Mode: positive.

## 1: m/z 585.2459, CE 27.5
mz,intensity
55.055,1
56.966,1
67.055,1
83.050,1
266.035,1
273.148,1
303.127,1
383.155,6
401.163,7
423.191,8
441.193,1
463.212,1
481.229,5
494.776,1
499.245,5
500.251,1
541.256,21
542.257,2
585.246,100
Precursor loses CO2 to 541.256, C3H2O3 to 499.245. Fragments with one fitting formula: 83.050 C5H7O+.

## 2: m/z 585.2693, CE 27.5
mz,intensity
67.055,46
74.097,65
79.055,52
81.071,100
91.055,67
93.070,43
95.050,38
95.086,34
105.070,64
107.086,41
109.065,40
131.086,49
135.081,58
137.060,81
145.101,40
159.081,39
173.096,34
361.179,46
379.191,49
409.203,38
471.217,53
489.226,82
Tentative composition C32H41O10+. (p = 0.83).
Peaks:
- 471.217: C30H31O5+
- 409.203: C25H29O5+
- 379.191: C24H27O4+
- 173.096: C12H13O+
- 159.081: C11H11O+
- 145.101: C11H13+
- 137.060: C8H9O2+
- 135.081: C9H11O+
- 131.086: C10H11+
- 109.065: C7H9O+
- 107.086: C8H11+
- 105.070: C8H9+
- 95.086: C7H11+
- 95.050: C6H7O+
- 93.070: C7H9+
- 91.055: C7H7+
- 81.071: C6H9+
- 79.055: C6H7+
- 67.055: C5H7+

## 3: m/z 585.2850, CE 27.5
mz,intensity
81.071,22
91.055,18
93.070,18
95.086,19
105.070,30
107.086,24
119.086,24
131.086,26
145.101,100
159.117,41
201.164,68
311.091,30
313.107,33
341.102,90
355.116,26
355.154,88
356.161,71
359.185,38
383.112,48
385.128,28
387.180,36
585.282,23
Fragments with one fitting formula: 159.117 C12H15+, 145.101 C11H13+, 131.086 C10H11+, 119.086 C9H11+, 107.086 C8H11+, 105.070 C8H9+, 95.086 C7H11+, 93.070 C7H9+.

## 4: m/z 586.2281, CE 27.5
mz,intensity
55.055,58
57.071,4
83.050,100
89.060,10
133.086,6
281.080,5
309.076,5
Fragments with one fitting formula: 133.086 C6H13O3+, 89.060 C4H9O2+.

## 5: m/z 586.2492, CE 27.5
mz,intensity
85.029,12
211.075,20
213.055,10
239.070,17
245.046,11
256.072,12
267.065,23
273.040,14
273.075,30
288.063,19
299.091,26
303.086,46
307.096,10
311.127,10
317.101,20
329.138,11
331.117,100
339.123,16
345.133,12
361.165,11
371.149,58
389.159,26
Tentative composition C27H40NO13+. (p = 0.84).
Peaks:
- 389.159: C21H25O7+
- 361.165: C20H25O6+
- 345.133: C19H21O6+
- 331.117: C18H19O6+
- 303.086: C16H15O6+
- 299.091: C17H15O5+
- 288.063: C15H12O6+•
- 273.075: C15H13O5+
- 273.040: C14H9O6+
- 267.065: C16H11O4+
- 245.046: C13H9O5+
- 213.055: C13H9O3+
- 211.075: C14H11O2+
- 85.029: C4H5O2+
Structure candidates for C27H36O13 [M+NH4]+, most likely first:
- COC(=O)C1=CCCC2C3(C)CC(C4=CC(O)OC4=O)OC(=O)C3CC(OC3OC(CO)C(O)C(O)C3O)C12C: 7%
- COC(=O)C1=CCCC2C3(C)CC(C4=CC(=O)OC4O)OC(=O)C3CC(OC3OC(CO)C(O)C(O)C3O)C12C: 6%
- other: 87%

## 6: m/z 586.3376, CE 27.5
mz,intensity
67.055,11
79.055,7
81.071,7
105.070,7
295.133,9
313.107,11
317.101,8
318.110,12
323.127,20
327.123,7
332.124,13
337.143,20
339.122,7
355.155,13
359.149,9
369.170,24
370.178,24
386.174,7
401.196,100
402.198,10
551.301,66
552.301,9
Tentative composition C33H48NO8+. (p = 0.84).
Peaks:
- 551.301: C33H43O7+ (H2O + NH3 lost)
- 401.196: C23H29O6+
- 370.178: C22H26O5+•
- 369.170: C22H25O5+
- 359.149: C20H23O6+
- 355.155: C21H23O5+
- 337.143: C21H21O4+
- 327.123: C19H19O5+
- 318.110: C17H18O6+•
- 313.107: C18H17O5+
- 295.133: C19H19O3+
- 105.070: C8H9+
- 81.071: C6H9+
- 79.055: C6H7+
- 67.055: C5H7+

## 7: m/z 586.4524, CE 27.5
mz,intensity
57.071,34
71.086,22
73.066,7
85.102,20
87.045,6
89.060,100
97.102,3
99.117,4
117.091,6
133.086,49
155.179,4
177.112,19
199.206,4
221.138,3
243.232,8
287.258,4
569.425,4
[M+NH4]+ of C29H60O10; a weak lead is CCCCCCCCCCCOCCOCCOCCOCCOCCOCCOCCOCCOCCO or something close to it. (p = 0.62).
Peaks:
- 287.258: C17H35O3+
- 243.232: C15H31O2+
- 177.112: C8H17O4+
- 155.179: C11H23+
- 133.086: C6H13O3+
- 117.091: C6H13O2+
- 99.117: C7H15+
- 89.060: C4H9O2+
- 87.045: C4H7O2+
- 85.102: C6H13+
- 73.066: C4H9O+
- 71.086: C5H11+
- 57.071: C4H9+
Structure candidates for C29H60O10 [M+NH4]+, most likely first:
- CCCCCCCCCCCOCCOCCOCCOCCOCCOCCOCCOCCOCCO: 62%
- other: 38%

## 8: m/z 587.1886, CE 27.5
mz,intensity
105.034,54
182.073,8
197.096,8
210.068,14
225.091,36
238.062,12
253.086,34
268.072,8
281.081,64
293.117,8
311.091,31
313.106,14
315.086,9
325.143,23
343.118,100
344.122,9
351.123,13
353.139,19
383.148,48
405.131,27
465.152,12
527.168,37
Precursor loses C2H4O2 to 527.168.

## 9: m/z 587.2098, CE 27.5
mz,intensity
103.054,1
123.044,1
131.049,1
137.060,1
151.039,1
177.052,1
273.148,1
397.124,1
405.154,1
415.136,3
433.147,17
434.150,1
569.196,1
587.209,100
Tentative composition C28H36NaO12+. (p = 0.88).
Peaks:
- 587.209: C28H36NaO12+ (precursor)
- 433.147: C20H26NaO9+
- 415.136: C20H24NaO8+
- 405.154: C19H26NaO8+
- 273.148: C17H21O3+
- 177.052: C8H10NaO3+
- 151.039: C8H7O3+
- 137.060: C8H9O2+
- 131.049: C9H7O+
- 123.044: C7H7O2+

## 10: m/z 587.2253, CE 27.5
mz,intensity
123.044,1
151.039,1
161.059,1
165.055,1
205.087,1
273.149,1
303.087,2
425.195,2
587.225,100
Fragments with one fitting formula: 123.044 C7H7O2+.

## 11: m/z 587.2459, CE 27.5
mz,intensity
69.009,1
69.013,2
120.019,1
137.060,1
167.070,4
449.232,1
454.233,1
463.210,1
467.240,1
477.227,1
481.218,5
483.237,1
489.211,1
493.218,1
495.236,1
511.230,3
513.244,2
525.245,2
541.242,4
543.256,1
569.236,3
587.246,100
Tentative composition C29H40NaO11+. (p = 0.84).
Peaks:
- 587.246: C29H40NaO11+ (precursor)
- 569.236: C29H38NaO10+ (H2O lost)
- 543.256: C28H40NaO9+ (CO2 lost)
- 541.242: C28H38NaO9+ (CH2O2 lost)
- 511.230: C27H36NaO8+ (C2H4O3 lost)
- 495.236: C27H36NaO7+ (C2H4O4 lost)
- 489.211: C24H34NaO9+ (C5H6O2 lost)
- 467.240: C26H36NaO6+
- 463.210: C26H32NaO6+
- 454.233: C25H35NaO6+•
- 449.232: C26H34NaO5+
- 167.070: C9H11O3+
- 137.060: C8H9O2+

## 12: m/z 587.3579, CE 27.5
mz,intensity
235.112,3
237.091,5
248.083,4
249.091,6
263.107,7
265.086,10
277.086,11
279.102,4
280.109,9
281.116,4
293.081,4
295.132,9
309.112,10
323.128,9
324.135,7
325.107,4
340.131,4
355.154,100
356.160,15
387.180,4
Tentative composition C34H51O8+. (p = 0.60).
Peaks:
- 355.154: C21H23O5+
- 309.112: C19H17O4+
- 277.086: C18H13O3+
- 265.086: C17H13O3+
- 263.107: C18H15O2+
- 249.091: C17H13O2+
- 237.091: C16H13O2+

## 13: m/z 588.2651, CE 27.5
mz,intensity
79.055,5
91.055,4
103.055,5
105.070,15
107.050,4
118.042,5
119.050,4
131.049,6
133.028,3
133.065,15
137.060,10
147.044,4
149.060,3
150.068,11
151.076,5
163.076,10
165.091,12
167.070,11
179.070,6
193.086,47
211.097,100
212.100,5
[M+NH4]+ of C27H38O13; a weak lead is COc1cc(C(O)C(CO)Oc2c(OC)cc(CCCO)cc2OC)ccc1OC1OC(CO)C(O)C(O)C1O or something close to it. Likely class: Lignan glycosides. (p = 0.52).
Peaks:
- 211.097: C11H15O4+
- 193.086: C11H13O3+
- 179.070: C10H11O3+
- 167.070: C9H11O3+
- 165.091: C10H13O2+
- 163.076: C10H11O2+
- 151.076: C9H11O2+
- 150.068: C9H10O2+•
- 137.060: C8H9O2+
- 133.065: C9H9O+
- 131.049: C9H7O+
- 105.070: C8H9+
- 103.055: C8H7+
- 79.055: C6H7+

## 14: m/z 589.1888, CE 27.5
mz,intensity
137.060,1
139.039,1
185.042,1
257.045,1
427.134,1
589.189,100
Tentative composition C27H34NaO13+. (p = 0.52).
Peaks:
- 589.189: C27H34NaO13+ (precursor)
- 257.045: C14H9O5+
- 185.042: C6H10NaO5+
- 139.039: C7H7O3+
- 137.060: C8H9O2+

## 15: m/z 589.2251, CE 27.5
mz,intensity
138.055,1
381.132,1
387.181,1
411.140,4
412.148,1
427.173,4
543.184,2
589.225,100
Tentative composition C28H38NaO12+. (p = 0.73).
Peaks:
- 589.225: C28H38NaO12+ (precursor)
- 543.184: C26H32NaO11+ (C2H6O lost)
- 427.173: C22H28NaO7+
- 387.181: C22H27O6+
- 381.132: C20H22NaO6+

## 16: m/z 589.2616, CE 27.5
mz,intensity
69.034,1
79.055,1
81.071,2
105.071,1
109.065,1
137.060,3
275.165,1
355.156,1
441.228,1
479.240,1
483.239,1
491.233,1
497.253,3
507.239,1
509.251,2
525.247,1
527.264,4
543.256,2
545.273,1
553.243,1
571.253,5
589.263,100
Tentative composition C29H42NaO11+. (p = 0.60).
Peaks:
- 589.263: C29H42NaO11+ (precursor)
- 571.253: C29H40NaO10+ (H2O lost)
- 545.273: C28H42NaO9+ (CO2 lost)
- 543.256: C28H40NaO9+ (CH2O2 lost)
- 527.264: C28H40NaO8+ (CH2O3 lost)
- 525.247: C28H38NaO8+ (CH2O2 + H2O lost)
- 509.251: C28H38NaO7+ (CH4O4 lost)
- 483.239: C28H35O7+
- 479.240: C27H36NaO6+
- 441.228: C26H33O6+
- 275.165: C17H23O3+
- 137.060: C8H9O2+
- 109.065: C7H9O+
- 105.071: C8H9+
- 81.071: C6H9+
- 69.034: C4H5O+

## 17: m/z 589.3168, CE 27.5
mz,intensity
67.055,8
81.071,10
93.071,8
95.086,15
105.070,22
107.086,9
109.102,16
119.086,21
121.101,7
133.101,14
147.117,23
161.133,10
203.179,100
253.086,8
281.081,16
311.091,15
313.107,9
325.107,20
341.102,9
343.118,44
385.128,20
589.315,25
Tentative formulas, best first: C36H45O7+, score 0.56. Assuming C36H45O7+: main product ions: 385.128 C21H21O7+, 343.118 C19H19O6+, 341.102 C19H17O6+, 325.107 C19H17O5+, 313.107 C18H17O5+, 281.081 C17H13O4+, 253.086 C16H13O3+, 203.179 C15H23+, 161.133 C12H17+, 147.117 C11H15+, 133.101 C10H13+, 121.101 C9H13+, 119.086 C9H11+, 109.102 C8H13+, 107.086 C8H11+, 105.070 C8H9+, 95.086 C7H11+, 93.071 C7H9+, 81.071 C6H9+, 67.055 C5H7+.

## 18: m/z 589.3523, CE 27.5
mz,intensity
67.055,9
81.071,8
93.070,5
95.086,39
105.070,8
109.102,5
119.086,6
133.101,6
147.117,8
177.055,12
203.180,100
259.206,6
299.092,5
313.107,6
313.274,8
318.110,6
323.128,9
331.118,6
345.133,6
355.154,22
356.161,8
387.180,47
Tentative formulas, best first: C37H49O6+, score 0.74. Assuming C37H49O6+: assigned ions: 387.180 C22H27O6+, 355.154 C21H23O5+, 345.133 C19H21O6+, 331.118 C18H19O6+, 323.128 C20H19O4+, 313.274 C19H37O3+, 313.107 C18H17O5+, 299.092 C17H15O5+, 259.206 C18H27O+, 203.180 C15H23+, 177.055 C10H9O3+, 147.117 C11H15+, 133.101 C10H13+, 119.086 C9H11+, 109.102 C8H13+, 105.070 C8H9+, 95.086 C7H11+, 93.070 C7H9+, 81.071 C6H9+, 67.055 C5H7+.

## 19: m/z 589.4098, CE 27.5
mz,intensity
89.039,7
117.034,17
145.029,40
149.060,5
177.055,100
Tentative composition C35H57O7+. (p = 0.80).
Peaks:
- 177.055: C10H9O3+
- 149.060: C9H9O2+
- 145.029: C9H5O2+
- 117.034: C8H5O+
- 89.039: C7H5+

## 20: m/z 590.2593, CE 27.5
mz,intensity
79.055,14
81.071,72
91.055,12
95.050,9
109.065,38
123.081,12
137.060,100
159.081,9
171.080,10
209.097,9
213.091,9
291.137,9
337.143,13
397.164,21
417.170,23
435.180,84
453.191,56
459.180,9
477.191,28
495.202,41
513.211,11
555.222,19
Tentative composition C30H40NO11+. (p = 0.84).
Peaks:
- 495.202: C28H31O8+ (C2H9NO3 lost)
- 477.191: C28H29O7+
- 459.180: C28H27O6+
- 453.191: C26H29O7+
- 397.164: C23H25O6+
- 337.143: C21H21O4+
- 213.091: C14H13O2+
- 209.097: C15H13O+
- 171.080: C12H11O+
- 159.081: C11H11O+
- 137.060: C8H9O2+
- 123.081: C8H11O+
- 109.065: C7H9O+
- 95.050: C6H7O+
- 91.055: C7H7+
- 81.071: C6H9+
- 79.055: C6H7+
Structure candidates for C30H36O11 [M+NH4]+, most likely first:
- CC(=O)OC1CC(O)C23COC(=O)C1(C)C2CC(O)C1(C)C2C(=O)CC(c4ccoc4)C2(C)C(OC(C)=O)C(=O)C13: 14%
- CC(=O)OCC12C3CCC4(C)C(c5ccc(=O)oc5)C5OC5C4(O)C3CCC13CC1OC(C)(OC2C1OC(C)=O)O3: 4%
- other: 82%

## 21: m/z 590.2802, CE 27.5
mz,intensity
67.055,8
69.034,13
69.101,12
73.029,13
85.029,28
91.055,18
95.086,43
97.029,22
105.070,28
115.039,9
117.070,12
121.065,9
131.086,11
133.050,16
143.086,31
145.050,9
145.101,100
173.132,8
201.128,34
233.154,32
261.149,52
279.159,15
Tentative formulas, best first: C27H44NO13+, score 0.69. Top candidate: [M+NH4]+ of C27H40O13. Assuming C27H44NO13+: main product ions: 279.159 C16H23O4+, 261.149 C16H21O3+, 233.154 C15H21O2+, 201.128 C14H17O+, 173.132 C13H17+, 145.101 C11H13+, 145.050 C6H9O4+, 143.086 C11H11+, 133.050 C5H9O4+, 131.086 C10H11+, 121.065 C8H9O+, 117.070 C9H9+, 115.039 C5H7O3+, 105.070 C8H9+, 97.029 C5H5O2+, 95.086 C7H11+, 91.055 C7H7+, 85.029 C4H5O2+, 73.029 C3H5O2+, 69.034 C4H5O+, 67.055 C5H7+.

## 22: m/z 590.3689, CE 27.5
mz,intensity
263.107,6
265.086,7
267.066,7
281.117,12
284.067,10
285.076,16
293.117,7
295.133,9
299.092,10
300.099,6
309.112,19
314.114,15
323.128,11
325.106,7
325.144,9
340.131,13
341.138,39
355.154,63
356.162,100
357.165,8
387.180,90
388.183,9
Tentative composition C33H52NO8+. (p = 0.59).
Peaks:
- 387.180: C22H27O6+
- 356.162: C21H24O5+•
- 323.128: C20H19O4+
- 309.112: C19H17O4+
- 299.092: C17H15O5+
- 295.133: C19H19O3+
- 293.117: C19H17O3+
- 285.076: C16H13O5+
- 284.067: C16H12O5+•
- 281.117: C18H17O3+
- 267.066: C16H11O4+
- 265.086: C17H13O3+
- 263.107: C18H15O2+

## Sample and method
Source given for the study: Schisandra chinensis
Acquired on: Q Exactive
Data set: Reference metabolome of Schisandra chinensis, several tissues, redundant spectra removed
